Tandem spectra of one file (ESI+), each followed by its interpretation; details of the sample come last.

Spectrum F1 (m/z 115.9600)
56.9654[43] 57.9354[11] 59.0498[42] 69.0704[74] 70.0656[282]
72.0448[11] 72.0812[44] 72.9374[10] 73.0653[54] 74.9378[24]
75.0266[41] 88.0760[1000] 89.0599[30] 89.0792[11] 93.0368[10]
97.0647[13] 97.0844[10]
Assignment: Not annotated. Elutes at 898 s.

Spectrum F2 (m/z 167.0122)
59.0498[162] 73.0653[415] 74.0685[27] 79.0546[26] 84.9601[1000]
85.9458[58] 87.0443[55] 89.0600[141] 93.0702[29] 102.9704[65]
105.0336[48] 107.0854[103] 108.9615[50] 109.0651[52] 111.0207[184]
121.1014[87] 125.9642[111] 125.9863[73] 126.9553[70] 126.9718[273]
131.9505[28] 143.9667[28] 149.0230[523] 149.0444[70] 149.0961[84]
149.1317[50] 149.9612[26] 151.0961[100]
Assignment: Likely inorganic or metal-containing ion. This scan alone may not settle the call. Estimated probability 0.78. Elutes at 897 s.

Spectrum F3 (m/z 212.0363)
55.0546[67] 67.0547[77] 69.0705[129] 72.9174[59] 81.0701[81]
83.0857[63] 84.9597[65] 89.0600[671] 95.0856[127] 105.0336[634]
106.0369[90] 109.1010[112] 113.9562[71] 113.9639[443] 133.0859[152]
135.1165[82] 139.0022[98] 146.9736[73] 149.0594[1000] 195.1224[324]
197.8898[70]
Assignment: Small ions: 81.0701 C6H9+, 69.0705 C5H9+, 67.0547 C5H7+, 55.0546 C4H7+. Formula candidates: C9H10NO3S+, score 0.69. The first would be C9H9NO3S as [M+H]+. Elutes at 897 s.

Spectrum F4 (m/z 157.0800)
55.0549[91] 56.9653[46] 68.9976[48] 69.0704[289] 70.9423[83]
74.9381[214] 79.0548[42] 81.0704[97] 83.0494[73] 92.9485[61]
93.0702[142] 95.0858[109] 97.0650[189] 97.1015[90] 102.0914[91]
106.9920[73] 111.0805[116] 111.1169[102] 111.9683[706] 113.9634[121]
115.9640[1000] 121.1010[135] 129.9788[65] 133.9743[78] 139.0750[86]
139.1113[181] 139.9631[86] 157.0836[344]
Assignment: Small ions: 97.1015 C7H13+, 95.0858 C7H11+, 93.0702 C7H9+, 81.0704 C6H9+, 69.0704 C5H9+, 55.0549 C4H7+. Elutes at 898 s.

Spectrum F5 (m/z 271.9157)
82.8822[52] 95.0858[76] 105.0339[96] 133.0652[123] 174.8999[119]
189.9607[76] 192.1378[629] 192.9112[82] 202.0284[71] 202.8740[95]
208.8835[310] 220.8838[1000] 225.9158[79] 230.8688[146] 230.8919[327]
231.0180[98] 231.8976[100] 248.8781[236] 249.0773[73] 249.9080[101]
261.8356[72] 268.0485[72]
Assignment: Likely inorganic or metal-containing ion. Estimated probability 0.80. Elutes at 896 s.

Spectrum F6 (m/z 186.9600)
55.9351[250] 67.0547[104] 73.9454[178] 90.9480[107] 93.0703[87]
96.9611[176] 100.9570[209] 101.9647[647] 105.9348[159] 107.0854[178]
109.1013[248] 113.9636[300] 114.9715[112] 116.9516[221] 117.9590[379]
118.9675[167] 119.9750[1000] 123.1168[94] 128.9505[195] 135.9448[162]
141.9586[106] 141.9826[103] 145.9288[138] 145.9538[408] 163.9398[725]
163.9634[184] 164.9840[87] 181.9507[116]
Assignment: Likely inorganic or metal-containing ion. Estimated probability 0.80. Elutes at 899 s.

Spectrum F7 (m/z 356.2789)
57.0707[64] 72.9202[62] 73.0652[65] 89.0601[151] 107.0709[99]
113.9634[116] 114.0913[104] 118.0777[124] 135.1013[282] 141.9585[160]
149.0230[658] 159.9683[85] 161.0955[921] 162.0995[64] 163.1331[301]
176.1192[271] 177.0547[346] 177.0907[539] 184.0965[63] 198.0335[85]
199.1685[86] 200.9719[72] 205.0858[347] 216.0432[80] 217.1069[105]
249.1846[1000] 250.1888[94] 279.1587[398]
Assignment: Tentative composition C20H38NO4+. Elutes at 896 s.

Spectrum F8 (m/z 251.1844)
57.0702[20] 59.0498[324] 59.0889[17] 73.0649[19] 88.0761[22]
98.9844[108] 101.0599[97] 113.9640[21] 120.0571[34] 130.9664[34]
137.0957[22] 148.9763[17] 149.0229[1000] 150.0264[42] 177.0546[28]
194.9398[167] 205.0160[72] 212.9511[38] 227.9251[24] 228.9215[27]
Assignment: Tentative composition C12H27O5+. The call may need more than this one scan. Much of the strong signal is not assigned to this ion. Elutes at 896 s.

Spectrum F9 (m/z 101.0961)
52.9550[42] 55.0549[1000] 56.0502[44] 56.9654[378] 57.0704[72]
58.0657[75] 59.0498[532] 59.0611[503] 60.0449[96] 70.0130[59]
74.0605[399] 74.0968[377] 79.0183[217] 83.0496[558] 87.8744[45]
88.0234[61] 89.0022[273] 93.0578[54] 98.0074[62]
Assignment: Precursor loses C3H6 to 59.0498, C2H6O to 55.0549. Ion C6H13O+, likely [M+H]+ of C6H12O; structure open. Elutes at 899 s.

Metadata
Organisms in the study include: Bacteria, Fungi
MS platform: Q Exactive Plus
Material: building material coupon swab
Setting: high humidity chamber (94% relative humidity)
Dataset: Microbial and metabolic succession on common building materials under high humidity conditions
Keywords: metabolomics, built environment
